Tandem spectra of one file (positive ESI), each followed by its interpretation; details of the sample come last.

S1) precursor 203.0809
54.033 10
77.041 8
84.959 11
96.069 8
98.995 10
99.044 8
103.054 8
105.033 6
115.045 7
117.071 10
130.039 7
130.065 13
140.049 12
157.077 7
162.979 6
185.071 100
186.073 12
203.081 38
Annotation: Likely Vasicinone, O=c1c2ccccc2nc2n1CCC2O (C11H10N2O2, [M+H]+). Likely class: Diazanaphthalenes. This scan alone may not settle the call. Estimated probability 0.80. tR 10.5 min.
Annotated peaks: 99.044: C5H7O2+ loss of C6H4N2; 103.054: C8H7+ loss of C3H4N2O2; 117.071: C9H9+ loss of C2H2N2O2; 130.065: C9H8N+ loss of C2H3NO2; 140.049: C10H6N+ loss of CH5NO2; 185.071: C11H9N2O+ loss of H2O; 203.081: C11H11N2O2+ (precursor)
Chance of each structure for C11H10N2O2 [M+H]+: Vasicinone, O=c1c2ccccc2nc2n1CCC2O (0.80); not listed (0.20)

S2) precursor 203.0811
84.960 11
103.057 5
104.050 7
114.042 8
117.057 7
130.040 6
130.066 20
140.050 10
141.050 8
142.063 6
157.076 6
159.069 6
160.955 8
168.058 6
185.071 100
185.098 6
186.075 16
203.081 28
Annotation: [M+H]+ of C11H10N2O2; best candidate, uncertain: Vasicinone, O=c1c2ccccc2nc2n1CCC2O. Estimated probability 0.56. tR 10.5 min.
Annotated peaks: 104.050: C7H6N+ loss of C4H5NO2; 130.066: C9H8N+ loss of C2H3NO2; 140.050: C10H6N+ loss of CH5NO2; 157.076: C10H9N2+ loss of CH2O2; 185.071: C11H9N2O+ loss of H2O; 203.081: C11H11N2O2+ (precursor)
Chance of each structure for C11H10N2O2 [M+H]+: Vasicinone, O=c1c2ccccc2nc2n1CCC2O (0.56); not listed (0.44)

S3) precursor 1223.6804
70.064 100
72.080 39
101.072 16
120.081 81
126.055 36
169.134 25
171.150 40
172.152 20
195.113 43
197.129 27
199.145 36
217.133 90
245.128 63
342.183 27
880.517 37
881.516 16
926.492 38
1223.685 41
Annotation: Fragments with one fitting formula: 171.150 C9H19N2O+, 169.134 C9H17N2O+, 126.055 C6H8NO2+, 120.081 C8H10N+, 72.080 C4H10N+. Often a marker: 120.081 (phenylalanine immonium); isomers are possible. tR 10.5 min.

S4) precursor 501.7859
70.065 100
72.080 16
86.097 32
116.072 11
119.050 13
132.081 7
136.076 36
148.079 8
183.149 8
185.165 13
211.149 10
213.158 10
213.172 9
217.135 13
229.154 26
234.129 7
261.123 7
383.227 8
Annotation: Fragments with one fitting formula: 136.076 C8H10NO+, 132.081 C9H10N+, 72.080 C4H10N+, 70.065 C4H8N+. Often a marker: 136.076 (tyrosine immonium), 70.065 (proline immonium); isomers are possible. tR 10.5 min.

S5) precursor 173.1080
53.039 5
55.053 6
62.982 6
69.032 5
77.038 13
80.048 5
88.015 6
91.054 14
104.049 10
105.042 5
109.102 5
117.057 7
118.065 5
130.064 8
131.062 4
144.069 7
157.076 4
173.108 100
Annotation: Best ion formula, uncertain: C11H13N2+. Estimated probability 0.81. tR 10.5 min.
Annotated peaks: 53.039: C4H5+ loss of C7H8N2; 77.038: C6H5+ loss of C5H8N2; 91.054: C7H7+ loss of C4H6N2; 104.049: C7H6N+ loss of C4H7N; 117.057: C8H7N+•; 118.065: C8H8N+ loss of C3H5N; 144.069: C9H8N2+•; 157.076: C10H9N2+ loss of CH4; 173.108: C11H13N2+ (precursor)

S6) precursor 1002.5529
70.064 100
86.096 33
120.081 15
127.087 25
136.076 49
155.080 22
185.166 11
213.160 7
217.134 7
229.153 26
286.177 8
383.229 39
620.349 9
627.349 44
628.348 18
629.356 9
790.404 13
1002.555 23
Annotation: Best ion formula, uncertain: C49H72N13O10+. Estimated probability 0.56. tR 10.5 min.
Annotated peaks: 70.064: C4H8N+; 86.096: C5H12N+; 120.081: C8H10N+; 127.087: C6H11N2O+; 136.076: C8H10NO+; 155.080: C5H9N5O+•; 213.160: C11H21N2O2+; 217.134: C13H17N2O+; 1002.555: C49H72N13O10+ (precursor)

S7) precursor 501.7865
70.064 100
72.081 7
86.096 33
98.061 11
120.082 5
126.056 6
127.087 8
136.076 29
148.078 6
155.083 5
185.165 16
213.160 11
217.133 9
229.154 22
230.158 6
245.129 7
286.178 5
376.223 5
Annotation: Fragments with one fitting formula: 136.076 C8H10NO+, 127.087 C6H11N2O+, 126.056 C6H8NO2+, 98.061 C5H8NO+, 86.096 C5H12N+, 72.081 C4H10N+, 70.064 C4H8N+. Often a marker: 136.076 (tyrosine immonium), 86.096 (leucine or isoleucine immonium), 70.064 (proline immonium); isomers are possible. tR 10.5 min.

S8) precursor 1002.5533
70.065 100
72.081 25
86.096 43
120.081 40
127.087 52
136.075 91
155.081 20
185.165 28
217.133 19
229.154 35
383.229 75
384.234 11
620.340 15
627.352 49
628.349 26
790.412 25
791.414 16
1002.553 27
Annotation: Best ion formula, uncertain: C49H72N13O10+. Estimated probability 0.56. tR 10.5 min.
Annotated peaks: 70.065: C4H8N+; 72.081: C4H10N+; 86.096: C5H12N+; 120.081: C8H10N+; 127.087: C6H11N2O+; 136.075: C8H10NO+; 155.081: C7H11N2O2+; 185.165: C10H21N2O+; 217.133: C13H17N2O+; 229.154: C11H21N2O3+; 1002.553: C49H72N13O10+ (precursor)

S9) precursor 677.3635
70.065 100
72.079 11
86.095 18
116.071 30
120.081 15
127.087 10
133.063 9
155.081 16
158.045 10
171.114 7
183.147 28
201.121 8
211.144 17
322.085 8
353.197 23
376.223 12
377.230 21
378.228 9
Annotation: Ion C36H49N6O7+, likely [M+H]+ of C36H48N6O7; structure open. This scan alone may not settle the call. Estimated probability 0.75. tR 10.5 min.
Annotated peaks: 70.065: C4H8N+; 116.071: C5H10NO2+; 120.081: C8H10N+; 127.087: C6H11N2O+; 155.081: C7H11N2O2+; 158.045: C6H8NO4+; 211.144: C11H19N2O2+; 376.223: C20H30N3O4+

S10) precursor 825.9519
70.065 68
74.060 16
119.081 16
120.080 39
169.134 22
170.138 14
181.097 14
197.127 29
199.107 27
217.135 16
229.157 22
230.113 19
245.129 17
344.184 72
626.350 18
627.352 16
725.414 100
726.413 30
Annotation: Fragments with one fitting formula: 169.134 C9H17N2O+, 74.060 C3H8NO+, 70.065 C4H8N+. Often a marker: 70.065 (proline immonium); isomers are possible. tR 10.5 min.

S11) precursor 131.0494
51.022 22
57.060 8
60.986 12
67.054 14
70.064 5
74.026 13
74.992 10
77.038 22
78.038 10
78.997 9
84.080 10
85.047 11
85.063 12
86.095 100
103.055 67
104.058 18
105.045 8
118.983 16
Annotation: Precursor loses CO to 103.055. Fragments with one fitting formula: 67.054 C5H7+, 51.022 C4H3+. tR 10.5 min.

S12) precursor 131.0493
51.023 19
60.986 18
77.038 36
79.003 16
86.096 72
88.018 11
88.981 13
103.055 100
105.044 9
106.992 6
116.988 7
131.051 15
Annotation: Precursor loses CO to 103.055. Fragments with one fitting formula: 103.055 C8H7+, 51.023 C4H3+. tR 10.5 min.

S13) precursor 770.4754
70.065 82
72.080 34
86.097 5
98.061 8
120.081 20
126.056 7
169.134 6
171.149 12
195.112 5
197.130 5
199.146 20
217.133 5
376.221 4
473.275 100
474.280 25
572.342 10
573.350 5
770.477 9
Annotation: Fragments with one fitting formula: 169.134 C9H17N2O+, 120.081 C8H10N+, 98.061 C5H8NO+, 86.097 C5H12N+, 72.080 C4H10N+, 70.065 C4H8N+. Often a marker: 120.081 (phenylalanine immonium), 70.065 (proline immonium); isomers are possible. tR 10.6 min.

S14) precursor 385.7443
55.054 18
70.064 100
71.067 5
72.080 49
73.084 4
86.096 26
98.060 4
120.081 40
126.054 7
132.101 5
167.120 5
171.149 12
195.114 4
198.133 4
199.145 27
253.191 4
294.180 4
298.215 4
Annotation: Fragments with one fitting formula: 120.081 C8H10N+, 86.096 C5H12N+, 72.080 C4H10N+, 70.064 C4H8N+, 55.054 C4H7+. Often a marker: 120.081 (phenylalanine immonium), 86.096 (leucine or isoleucine immonium), 70.064 (proline immonium); isomers are possible. tR 10.6 min.

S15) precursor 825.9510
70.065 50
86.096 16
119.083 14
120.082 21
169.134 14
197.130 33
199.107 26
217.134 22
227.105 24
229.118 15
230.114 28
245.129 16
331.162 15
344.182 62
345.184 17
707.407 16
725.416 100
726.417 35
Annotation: Fragments with one fitting formula: 86.096 C5H12N+, 70.065 C4H8N+. Often a marker: 86.096 (leucine or isoleucine immonium), 70.065 (proline immonium); isomers are possible. tR 10.6 min.

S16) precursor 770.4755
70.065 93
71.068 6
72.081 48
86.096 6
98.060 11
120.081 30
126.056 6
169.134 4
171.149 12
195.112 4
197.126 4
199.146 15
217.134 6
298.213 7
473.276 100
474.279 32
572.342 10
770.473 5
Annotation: Fragments with one fitting formula: 171.149 C9H19N2O+, 120.081 C8H10N+, 98.060 C5H8NO+, 86.096 C5H12N+, 72.081 C4H10N+, 70.065 C4H8N+. Often a marker: 120.081 (phenylalanine immonium), 70.065 (proline immonium); isomers are possible. tR 10.6 min.

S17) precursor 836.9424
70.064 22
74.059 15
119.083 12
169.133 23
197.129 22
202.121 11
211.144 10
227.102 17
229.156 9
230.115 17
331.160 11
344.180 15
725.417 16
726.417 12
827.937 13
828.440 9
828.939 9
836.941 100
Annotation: No annotation. tR 10.6 min.

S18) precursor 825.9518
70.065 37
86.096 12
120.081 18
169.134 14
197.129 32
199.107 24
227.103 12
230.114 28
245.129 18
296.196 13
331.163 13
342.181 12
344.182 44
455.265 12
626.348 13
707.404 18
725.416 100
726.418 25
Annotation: Fragments with one fitting formula: 169.134 C9H17N2O+, 120.081 C8H10N+, 70.065 C4H8N+. Often a marker: 120.081 (phenylalanine immonium), 70.065 (proline immonium); isomers are possible. tR 10.6 min.

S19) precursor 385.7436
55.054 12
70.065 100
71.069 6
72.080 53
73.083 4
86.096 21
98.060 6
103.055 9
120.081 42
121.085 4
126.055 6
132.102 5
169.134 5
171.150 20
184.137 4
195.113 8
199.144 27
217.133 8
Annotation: Fragments with one fitting formula: 171.150 C9H19N2O+, 169.134 C9H17N2O+, 120.081 C8H10N+, 103.055 C8H7+, 86.096 C5H12N+, 72.080 C4H10N+, 70.065 C4H8N+, 55.054 C4H7+. Often a marker: 120.081 (phenylalanine immonium), 86.096 (leucine or isoleucine immonium), 70.065 (proline immonium); isomers are possible. tR 10.6 min.

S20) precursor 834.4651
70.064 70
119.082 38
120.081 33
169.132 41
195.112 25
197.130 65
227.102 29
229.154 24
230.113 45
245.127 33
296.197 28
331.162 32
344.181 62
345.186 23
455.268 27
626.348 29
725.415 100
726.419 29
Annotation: Fragments with one fitting formula: 120.081 C8H10N+, 119.082 C4H11N2O2+, 70.064 C4H8N+. Often a marker: 120.081 (phenylalanine immonium), 70.064 (proline immonium); isomers are possible. tR 10.6 min.

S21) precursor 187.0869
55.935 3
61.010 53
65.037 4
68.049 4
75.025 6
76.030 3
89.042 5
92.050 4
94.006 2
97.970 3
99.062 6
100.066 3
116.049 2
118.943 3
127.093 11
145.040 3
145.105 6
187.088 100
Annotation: Best ion formula, uncertain: C11H11N2O+. tR 10.6 min.

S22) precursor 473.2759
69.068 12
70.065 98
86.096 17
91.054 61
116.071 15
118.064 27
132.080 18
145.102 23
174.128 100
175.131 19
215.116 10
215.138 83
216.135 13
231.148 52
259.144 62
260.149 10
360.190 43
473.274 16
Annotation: Best ion formula, uncertain: C25H37N4O5+. Estimated probability 0.71. tR 10.6 min.
Annotated peaks: 70.065: C4H8N+; 86.096: C5H12N+; 91.054: C7H7+; 116.071: C5H10NO2+; 118.064: C8H8N+; 145.102: C11H13+; 174.128: C12H16N+; 216.135: C9H18N3O3+; 259.144: C15H19N2O2+; 473.274: C25H37N4O5+ (precursor)

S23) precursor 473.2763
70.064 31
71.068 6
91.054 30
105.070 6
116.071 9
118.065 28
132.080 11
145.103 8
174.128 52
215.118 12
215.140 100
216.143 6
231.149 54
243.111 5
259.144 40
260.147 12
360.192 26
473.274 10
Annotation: Best ion formula, uncertain: C25H37N4O5+. Estimated probability 0.71. tR 10.6 min.
Annotated peaks: 70.064: C4H8N+; 91.054: C7H7+; 105.070: C8H9+; 116.071: C5H10NO2+; 118.065: C8H8N+; 174.128: C12H16N+; 215.118: C13H15N2O+; 215.140: C10H19N2O3+; 231.149: C14H19N2O+; 259.144: C15H19N2O2+; 360.192: C19H26N3O4+ loss of C6H11NO; 473.274: C25H37N4O5+ (precursor)

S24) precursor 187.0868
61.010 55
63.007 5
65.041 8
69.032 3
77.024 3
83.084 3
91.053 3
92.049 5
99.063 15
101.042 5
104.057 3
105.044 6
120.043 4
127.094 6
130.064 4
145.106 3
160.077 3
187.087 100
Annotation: Best ion formula, uncertain: C11H11N2O+. tR 10.6 min.

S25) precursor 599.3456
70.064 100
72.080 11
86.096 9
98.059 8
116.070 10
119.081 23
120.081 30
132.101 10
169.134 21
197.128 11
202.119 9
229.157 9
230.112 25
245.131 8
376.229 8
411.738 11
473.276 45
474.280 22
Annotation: Fragments with one fitting formula: 169.134 C9H17N2O+, 120.081 C8H10N+, 119.081 C4H11N2O2+, 116.070 C5H10NO2+, 86.096 C5H12N+, 72.080 C4H10N+. Often a marker: 120.081 (phenylalanine immonium); isomers are possible. tR 10.6 min.

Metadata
Organism: Pseudomonas aeruginosa
Acquired on: timsTOF Pro
Sample metadata: material: bacterial cell pellet; strain: isolate Psae1837; method: reversed-phase C18 LC-MS, ESI positive, timsTOF Pro; medium: LB medium; time: grown to OD600 about 2; extract: methanol
Dataset: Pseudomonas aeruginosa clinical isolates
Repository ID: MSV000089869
